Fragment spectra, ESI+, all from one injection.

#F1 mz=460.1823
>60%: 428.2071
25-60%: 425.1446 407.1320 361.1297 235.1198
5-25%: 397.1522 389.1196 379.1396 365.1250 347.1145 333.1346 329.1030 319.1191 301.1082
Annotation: Ion formula C20H30NO11+; adduct and structure open. Estimated probability 0.94. Observed at 4.2 min.
Peaks:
235.1198 C13H17NO3+•
301.1082 C17H17O5+ (loss of C3H13NO6)
319.1191 C17H19O6+ (loss of C3H11NO5)
329.1030 C18H17O6+ (loss of C2H13NO5)
333.1346 C18H21O6+ (loss of C2H9NO5)
361.1297 C19H21O7+ (loss of CH9NO4)
365.1250 C18H21O8+ (loss of C2H9NO3)
379.1396 C19H23O8+ (loss of CH7NO3)
407.1320 C20H23O9+ (loss of 2 H2O + NH3)
425.1446 C20H25O10+ (loss of H2O + NH3)

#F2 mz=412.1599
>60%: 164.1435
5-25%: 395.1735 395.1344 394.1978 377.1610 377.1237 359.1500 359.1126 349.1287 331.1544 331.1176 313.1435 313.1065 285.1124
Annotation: Ion formula C19H26NO9+; adduct and structure open. A better scan would help confirm this. Estimated probability 0.97. Observed at 4.2 min.
Peaks:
164.1435 C11H18N+
285.1124 C17H17O4+ (loss of C2H9NO5)
313.1065 C18H17O5+ (loss of CH9NO4)
331.1176 C18H19O6+ (loss of CH7NO3)
349.1287 C18H21O7+ (loss of CH5NO2)
359.1126 C19H19O7+ (loss of 2 H2O + NH3)
377.1237 C19H21O8+ (loss of H2O + NH3)
395.1344 C19H23O9+ (loss of NH3)

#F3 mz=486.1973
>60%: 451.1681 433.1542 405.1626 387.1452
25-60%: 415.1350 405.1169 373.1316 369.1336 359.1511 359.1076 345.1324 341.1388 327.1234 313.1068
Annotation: Ion formula C22H32NO11+; adduct and structure open. Estimated probability 1.00. Observed at 4.2 min.
Peaks:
327.1234 C19H19O5+ (loss of C3H13NO6)
341.1388 C20H21O5+ (loss of C2H11NO6)
345.1324 C19H21O6+ (loss of C3H11NO5)
369.1336 C21H21O6+ (loss of CH11NO5)
387.1452 C21H23O7+ (loss of CH9NO4)
405.1169 C20H21O9+ (loss of C2H11NO2)
405.1626 C17H27NO10+•

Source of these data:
Source given for the study: environmental samples
Mass spectrometer: Q Exactive
Study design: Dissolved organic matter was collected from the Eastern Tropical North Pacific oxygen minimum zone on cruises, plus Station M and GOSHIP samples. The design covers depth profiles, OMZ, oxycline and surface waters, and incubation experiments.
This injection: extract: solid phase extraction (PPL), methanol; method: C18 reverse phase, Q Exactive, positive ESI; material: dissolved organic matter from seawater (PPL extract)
Title: Lab ETNP 2017 and 2018
Accession: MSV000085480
